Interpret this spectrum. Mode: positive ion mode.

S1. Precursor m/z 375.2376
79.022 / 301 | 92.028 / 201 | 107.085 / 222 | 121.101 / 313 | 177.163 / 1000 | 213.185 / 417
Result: Tentatively CC1=C(CCC(C)OC2OC(CO)C(O)C(O)C2O)C(C)(C)CC(O)C1 or a related isomer (C19H34O7, [M+H]+). Confidence 0.57.
Annotated peaks: 107.085 C8H11+; 121.101 C9H13+; 177.163 C13H21+; 213.185 C13H25O2+
Possible structures (probability): CC1=C(CCC(C)OC2OC(CO)C(O)C(O)C2O)C(C)(C)CC(O)C1 as [M+H]+ 0.57; Tsangane L 3-glucoside, CC1=C(CCC(C)O)C(C)(C)CC(OC2OC(CO)C(O)C(O)C2O)C1 as [M+H]+ 0.09; CC(CCC1(O)C(C)CC(O)CC1(C)C)OC1OC(CO)C(O)C(O)C1O as [M+H-H2O]+ 0.05; none of these 0.29
